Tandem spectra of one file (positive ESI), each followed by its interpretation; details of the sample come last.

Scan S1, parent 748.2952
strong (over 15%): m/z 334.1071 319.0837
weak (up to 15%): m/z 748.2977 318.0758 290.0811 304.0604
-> Formula candidates: C40H46NO13+ (score 0.33, explains 100%). Collision energy 27.5.

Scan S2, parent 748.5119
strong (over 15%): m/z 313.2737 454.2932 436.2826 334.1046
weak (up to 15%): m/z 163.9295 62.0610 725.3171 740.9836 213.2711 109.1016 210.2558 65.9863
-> Fragment formulas: 454.2932 C21H45NO7P+, 436.2826 C21H43NO6P+, 334.1046 C13H21NO7P+, 313.2737 C19H37O3+. Ion formula probably C39H75NO10P+. Class: Glycerophospholipids. Collision energy 27.5.

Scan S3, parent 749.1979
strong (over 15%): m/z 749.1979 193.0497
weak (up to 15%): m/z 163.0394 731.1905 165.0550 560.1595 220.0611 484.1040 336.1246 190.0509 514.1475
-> Formula candidates: C40H33N2O13+ (score 0.63, explains 95%). The first would be C40H32N2O13 as [M+H]+. Assuming C40H33N2O13+: main product ions: 731.1905 C40H31N2O12+, 193.0497 C10H9O4+, 163.0394 C9H7O3+. Collision energy 27.5.

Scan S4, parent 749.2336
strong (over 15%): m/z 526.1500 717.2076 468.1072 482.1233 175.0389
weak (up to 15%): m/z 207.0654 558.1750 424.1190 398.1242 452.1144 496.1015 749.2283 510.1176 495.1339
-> Formula candidates: C41H37N2O12+ (score 0.21, explains 100%). Mass differences fit CH4O to 717.2076. Collision energy 27.5.

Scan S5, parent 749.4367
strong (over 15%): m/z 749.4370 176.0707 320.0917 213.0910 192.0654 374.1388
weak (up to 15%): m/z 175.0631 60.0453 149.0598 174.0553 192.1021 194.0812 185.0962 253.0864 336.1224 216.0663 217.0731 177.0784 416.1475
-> Formula candidates: C43H61N2O9+ (score 0.12, explains 93%). Collision energy 27.5.

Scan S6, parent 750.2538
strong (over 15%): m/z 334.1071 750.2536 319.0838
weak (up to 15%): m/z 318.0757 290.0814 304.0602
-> Formula candidates: C28H45N3NaO19+ (score 0.31, explains 100%); C42H40NO12+ (score 0.20, explains 97%). Collision energy 27.5.

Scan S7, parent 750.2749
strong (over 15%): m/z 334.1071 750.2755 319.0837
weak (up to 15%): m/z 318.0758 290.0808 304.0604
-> Formula candidates: C39H44NO14+ (score 0.44, explains 94%); C37H45NNaO14+ (score 0.12, explains 100%). Collision energy 27.5.

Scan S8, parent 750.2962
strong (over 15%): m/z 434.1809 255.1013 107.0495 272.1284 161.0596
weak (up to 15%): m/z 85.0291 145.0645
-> Formula candidates: C36H48NO16+ (score 0.71, explains 92%). The first would be C36H44O16 as [M+NH4]+. By mass alone: 107.0495 C7H7O+, 85.0291 C4H5O2+. Collision energy 27.5.

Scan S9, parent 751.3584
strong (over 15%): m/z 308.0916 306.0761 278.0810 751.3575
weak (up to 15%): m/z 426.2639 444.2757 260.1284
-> Formula candidates: C44H51N2O9+ (score 0.10, explains 95%). Collision energy 27.5.

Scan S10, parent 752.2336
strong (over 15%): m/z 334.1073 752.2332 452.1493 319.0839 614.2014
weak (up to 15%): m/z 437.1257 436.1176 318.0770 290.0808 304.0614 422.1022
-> Formula candidates: C41H38NO13+ (score 0.53, explains 100%). Collision energy 27.5.

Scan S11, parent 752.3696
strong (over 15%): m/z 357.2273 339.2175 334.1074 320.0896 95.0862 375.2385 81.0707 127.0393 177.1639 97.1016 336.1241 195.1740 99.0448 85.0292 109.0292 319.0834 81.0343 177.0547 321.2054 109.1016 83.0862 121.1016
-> By mass alone: 127.0393 C6H7O3+, 97.1016 C7H13+, 95.0862 C7H11+. Collision energy 27.5.

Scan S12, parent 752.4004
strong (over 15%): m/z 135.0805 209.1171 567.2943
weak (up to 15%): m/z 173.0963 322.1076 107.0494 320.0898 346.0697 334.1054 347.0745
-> Fragment formulas: 567.2943 C33H43O8+, 209.1171 C12H17O3+, 135.0805 C9H11O+. Ion C42H58NO11+, likely [M+NH4]+ of C42H54O11; structure open. Class: Benzene and substituted derivatives. Collision energy 27.5.
Candidates for C42H54O11 [M+NH4]+, with the chance of each: CC(C)(c1ccc(OCC(O)CO)cc1)c1ccc(OCC(O)COCC(O)COc2ccc(C(C)(C)c3ccc(OCC(O)CO)cc3)cc2)cc1 (in silico): 15% | CC(C)(c1ccc(OCC(O)CO)cc1)c1ccc(OCC(O)COC(CO)COc2ccc(C(C)(C)c3ccc(OCC(O)CO)cc3)cc2)cc1: 7% | something else: 78%

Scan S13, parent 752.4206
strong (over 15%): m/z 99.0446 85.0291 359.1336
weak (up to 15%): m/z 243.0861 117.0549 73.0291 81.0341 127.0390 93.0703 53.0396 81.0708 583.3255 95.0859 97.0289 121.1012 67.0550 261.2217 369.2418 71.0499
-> Assigned ions: 99.0446 C5H7O2+, 85.0291 C4H5O2+. Ion formula probably C39H62NO13+. Collision energy 27.5.

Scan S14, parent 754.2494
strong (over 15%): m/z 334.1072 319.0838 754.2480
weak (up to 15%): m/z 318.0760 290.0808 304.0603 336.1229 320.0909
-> Formula candidates: C41H40NO13+ (score 0.56, explains 100%). The first would be C41H39NO13 as [M+H]+. Assuming C41H40NO13+: fragment formulas: 334.1072 C20H16NO4+, 318.0760 C19H12NO4+, 290.0808 C18H12NO3+. Collision energy 27.5.

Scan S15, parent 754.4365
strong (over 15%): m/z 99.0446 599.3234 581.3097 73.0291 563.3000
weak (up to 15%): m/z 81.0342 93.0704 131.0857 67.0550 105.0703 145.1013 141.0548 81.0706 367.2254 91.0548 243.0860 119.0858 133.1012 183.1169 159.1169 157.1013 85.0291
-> By mass alone: 99.0446 C5H7O2+, 81.0342 C5H5O+, 73.0291 C3H5O2+. Collision energy 27.5.

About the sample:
Organism listed for the study: Coptis chinensis
Instrument: Q Exactive
Study: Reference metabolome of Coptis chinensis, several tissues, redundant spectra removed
